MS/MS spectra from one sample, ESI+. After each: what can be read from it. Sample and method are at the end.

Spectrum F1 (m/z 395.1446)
Less abundant [10-40%] | 217.0863 [C13H13O3+] 243.1022 [C15H15O3+] 257.0810 [C15H13O4+] 271.0968 [C16H15O4+] 285.1124 [C17H17O4+] 303.0866 [C16H15O6+ (loss of C2H8N2O2)] 303.1236 [C17H19O5+ (loss of CH4N2O3)] 313.1066 331.0815 [C17H15O7+ (loss of CH8N2O)] 331.1154 349.0900 349.1296 359.1139 363.1182 [C17H19N2O7+ (loss of CH4O)] 377.0850 377.1745
Abundant [>40%] | 377.1308 395.1439 [C18H23N2O8+ precursor]
Assignment: Likely formula C18H22N2O8 ([M+H]+, ion C18H23N2O8+). A better scan would help confirm this. Confidence 0.77. RT = 506 s

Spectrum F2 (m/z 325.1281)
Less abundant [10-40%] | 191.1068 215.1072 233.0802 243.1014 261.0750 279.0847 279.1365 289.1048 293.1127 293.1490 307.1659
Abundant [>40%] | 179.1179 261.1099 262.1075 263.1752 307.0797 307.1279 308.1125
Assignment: Likely formula C16H20O7 ([M+H]+, ion C16H21O7+). RT = 504 s

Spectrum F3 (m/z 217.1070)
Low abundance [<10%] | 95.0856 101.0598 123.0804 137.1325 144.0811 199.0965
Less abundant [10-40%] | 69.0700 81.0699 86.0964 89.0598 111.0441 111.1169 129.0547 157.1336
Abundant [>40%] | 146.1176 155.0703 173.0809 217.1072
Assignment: By mass alone: 173.0809 C8H13O4+, 155.0703 C8H11O3+, 144.0811 C10H10N+, 129.0547 C6H9O3+, 111.1169 C8H15+, 111.0441 C6H7O2+, 101.0598 C5H9O2+, 95.0856 C7H11+, 89.0598 C4H9O2+, 86.0964 C5H12N+, 81.0699 C6H9+, 69.0700 C5H9+. Often a marker: 86.0964 (leucine or isoleucine immonium); isomers are possible. RT = 502 s

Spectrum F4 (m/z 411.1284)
Less abundant [10-40%] | 201.0910 [C13H13O2+] 257.1174 [C16H17O3+] 273.1120 [C16H17O4+] 283.0966 [C17H15O4+] 287.0915 [C16H15O5+] 303.1224 [C17H19O5+] 319.1155 333.0973 [C17H17O7+ (loss of C2H6O3)] 347.0757 [C17H15O8+ (loss of C2H8O2)] 357.0965 [C19H17O7+ (loss of 3 H2O)] 365.0869 [C17H17O9+ (loss of C2H6O)]
Abundant [>40%] | 301.1071 [C17H17O5+] 329.1024 [C18H17O6+ (loss of CH6O4)] 347.1113 365.1239 [C18H21O8+ (loss of CH2O2)] 375.1083 [C19H19O8+ (loss of 2 H2O)] 393.1217 393.1633
Assignment: Likely formula C19H22O10 ([M+H]+, ion C19H23O10+). Confidence 0.83. RT = 501 s

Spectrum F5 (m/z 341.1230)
Less abundant [10-40%] | 187.1117 [C13H15O+] 215.1070 [C14H15O2+] 287.0917 [C16H15O5+ (loss of 3 H2O)] 323.0752
Abundant [>40%] | 189.0913 [C12H13O2+] 217.0859 [C13H13O3+] 231.1015 [C14H15O3+] 249.1118 [C14H17O4+ (loss of C2H4O4)] 259.0963 [C15H15O4+ (loss of CH6O4)] 277.0712 [C14H13O6+ (loss of C2H8O2)] 277.1061 282.1577 295.0802 295.1136 305.1004 323.1111 324.1079 341.1179
Assignment: Likely formula C16H20O8 ([M+H]+, ion C16H21O8+). Confidence 0.90. RT = 500 s

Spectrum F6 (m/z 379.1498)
Low abundance [<10%] | 201.0913 [C13H13O2+] 213.0912 [C14H13O2+] 215.1068 [C14H15O2+] 241.0861 [C15H13O3+] 269.1177 [C17H17O3+] 287.0901 287.1284 [C17H19O4+ (loss of CH4N2O3)] 297.1122 333.1429 361.1764
Less abundant [10-40%] | 315.0854 315.1198 [C13H19N2O7+ (loss of C5H4)] 333.0949 347.1249 [C17H19N2O6+ (loss of CH4O)] 361.0930 361.0984 361.1390 [C18H21N2O6+ (loss of H2O)]
Abundant [>40%] | 379.1506 [C18H23N2O7+ precursor]
Assignment: Ion formula probably C18H23N2O7+. Confidence 0.51. RT = 499 s

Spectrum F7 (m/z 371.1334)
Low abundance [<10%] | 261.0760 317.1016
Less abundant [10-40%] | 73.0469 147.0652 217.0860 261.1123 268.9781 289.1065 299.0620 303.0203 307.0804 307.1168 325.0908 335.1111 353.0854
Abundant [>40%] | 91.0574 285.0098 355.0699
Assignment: Likely siloxane background ion. Confidence 0.95. RT = 505 s

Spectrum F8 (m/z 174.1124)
Low abundance [<10%] | 69.0701 [C5H9+] 79.0543 83.0856 [C6H11+ (loss of C2H5NO3)] 114.0551 114.1278 121.0649 128.0786 138.0632 138.0915
Less abundant [10-40%] | 93.0700 [C7H9+ (loss of CH7NO3)] 97.0649 [C6H9O+ (loss of C2H7NO2)] 111.0805 [C7H11O+ (loss of CH5NO2)] 128.1071 174.1126 [C8H16NO3+ precursor]
Abundant [>40%] | 139.0755 [C8H11O2+ (loss of H2O + NH3)] 146.0602 156.1021 [C8H14NO2+ (loss of H2O)] 157.0861 [C8H13O3+ (loss of NH3)]
Assignment: Ion formula C8H16NO3+; adduct and structure open. Confidence 1.00. RT = 501 s

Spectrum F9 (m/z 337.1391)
Low abundance [<10%] | 189.0915 [C12H13O2+] 201.0912 [C13H13O2+] 217.0866 [C13H13O3+] 227.1064 [C15H15O2+] 231.1021 [C14H15O3+] 245.1169 [C15H17O3+ (loss of CH4N2O3)] 273.1108 275.1400 [C15H19N2O3+ (loss of CH2O3)] 277.1207 291.0832 291.1221 291.1382 292.1176 [C15H18NO5+ (loss of CH3NO)] 319.1680 320.1121 [C16H18NO6+ (loss of NH3)]
Less abundant [10-40%] | 305.1132 [C15H17N2O5+ (loss of CH4O)] 319.1327
Abundant [>40%] | 337.1399 [C16H21N2O6+ precursor]
Assignment: Ion formula C16H21N2O6+; adduct and structure open. A better scan would help confirm this. Confidence 0.93. RT = 503 s

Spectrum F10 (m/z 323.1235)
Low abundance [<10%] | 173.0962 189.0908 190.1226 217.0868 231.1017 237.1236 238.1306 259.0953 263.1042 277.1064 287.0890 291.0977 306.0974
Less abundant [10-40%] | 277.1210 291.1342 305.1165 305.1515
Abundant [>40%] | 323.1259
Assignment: Losses from the precursor: NH3 to 306.0974, CH4O to 291.0977, C3H2O3 to 237.1236. RT = 501 s

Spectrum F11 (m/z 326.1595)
Low abundance [<10%] | 88.0394 [C3H6NO2+] 126.0550 [C6H8NO2+] 152.0707 [C8H10NO2+] 161.0962 [C11H13O+] 191.1069 [C12H15O2+] 202.1228 [C13H16NO+] 203.1069 [C13H15O2+] 262.1060 280.1172 [C14H18NO5+ (loss of C2H6O)] 290.1017 294.0966
Less abundant [10-40%] | 220.1333 [C13H18NO2+] 248.1283 [C14H18NO3+ (loss of C2H6O3)] 266.1388 [C14H20NO4+ (loss of C2H4O2)] 280.1540 [C15H22NO4+ (loss of CH2O2)] 308.1124 308.1481
Abundant [>40%] | 326.1590 [C16H24NO6+ precursor]
Assignment: Likely formula C16H23NO6 ([M+H]+, ion C16H24NO6+). Confidence 0.74. RT = 505 s

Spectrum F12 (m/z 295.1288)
Low abundance [<10%] | 136.0620 177.1024 [C10H13N2O+] 203.1067 [C13H15O2+ (loss of CH4N2O3)] 231.1017 249.0758 [C13H13O5+ (loss of CH6N2)] 249.1104 249.1240 [C13H17N2O3+ (loss of CH2O2)] 251.1391 [C13H19N2O3+ (loss of CO2)] 263.1030 [C13H15N2O4+ (loss of CH4O)] 277.0688 277.1557 278.1022 [C14H16NO5+ (loss of NH3)] 278.1391
Less abundant [10-40%] | 221.0918 [C11H13N2O3+ (loss of C3H6O2)] 235.1079 [C12H15N2O3+ (loss of C2H4O2)] 250.1440 277.1198
Abundant [>40%] | 295.1295 [C14H19N2O5+ precursor]
Assignment: Ion formula C14H19N2O5+; adduct and structure open. Confidence 0.91. RT = 502 s

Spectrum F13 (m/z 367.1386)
Less abundant [10-40%] | 215.1075 [C14H15O2+] 231.1018 [C14H15O3+] 243.1016 [C15H15O3+] 247.0962 [C14H15O4+] 257.0802 [C15H13O4+] 257.1171 [C16H17O3+] 285.0751 [C16H13O5+ (loss of C2H10O3)] 321.1336 [C17H21O6+ (loss of CH2O2)] 331.0791
Abundant [>40%] | 275.0904 285.1122 [C17H17O4+ (loss of CH6O4)] 303.0854 303.1210 321.0947 331.1176 [C18H19O6+ (loss of 2 H2O)] 335.1245 349.0916 349.1384
Assignment: Likely formula C18H22O8 ([M+H]+, ion C18H23O8+). Confidence 0.95. RT = 506 s.
Structure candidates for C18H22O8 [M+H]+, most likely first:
CC(O)C1OC(=O)CC2=C1C(O)C1OC(=O)C3(C)C(O)C4OC4C2(C)C13: 6%
CC(O)c1oc(=O)cc2c1CC1OC(=O)C3(C)C(O)C(O)C(O)C2(C)C13 (in silico): 5%
none of these: 89%

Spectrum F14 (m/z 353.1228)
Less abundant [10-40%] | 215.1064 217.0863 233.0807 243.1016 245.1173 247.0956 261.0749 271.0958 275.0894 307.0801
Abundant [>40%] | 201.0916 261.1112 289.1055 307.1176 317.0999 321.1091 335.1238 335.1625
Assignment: Likely formula C17H20O8 ([M+H]+, ion C17H21O8+). RT = 506 s

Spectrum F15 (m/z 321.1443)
Low abundance [<10%] | 201.0912 [C13H13O2+] 201.1022 [C12H13N2O+] 215.1069 [C14H15O2+] 219.1129 [C12H15N2O2+] 229.0861 [C14H13O3+ (loss of C2H8N2O2)] 231.1015 [C14H15O3+ (loss of C2H6N2O2)] 257.1171 261.1251 275.0892 275.1273 275.1423 277.1550 [C15H21N2O3+ (loss of CO2)] 289.0818 289.1186 [C15H17N2O4+ (loss of CH4O)] 303.0978 304.1177 [C16H18NO5+ (loss of NH3)]
Less abundant [10-40%] | 303.1360
Abundant [>40%] | 321.1447 [C16H21N2O5+ precursor]
Assignment: Ion formula C16H21N2O5+; adduct and structure open. A better scan would help confirm this. Confidence 0.97. RT = 503 s

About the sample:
Listed for the study as a whole: Synechococcus, environmental samples
MS platform: Q Exactive HF
Study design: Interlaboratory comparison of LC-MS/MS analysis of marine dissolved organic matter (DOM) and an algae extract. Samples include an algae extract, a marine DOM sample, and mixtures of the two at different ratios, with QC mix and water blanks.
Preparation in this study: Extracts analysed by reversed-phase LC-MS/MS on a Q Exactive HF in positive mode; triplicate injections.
Sample: method: positive mode LC-MS/MS, Q Exactive HF; material: marine dissolved organic matter
Title: DOM Interlab-LCMS 2021 - Lab24
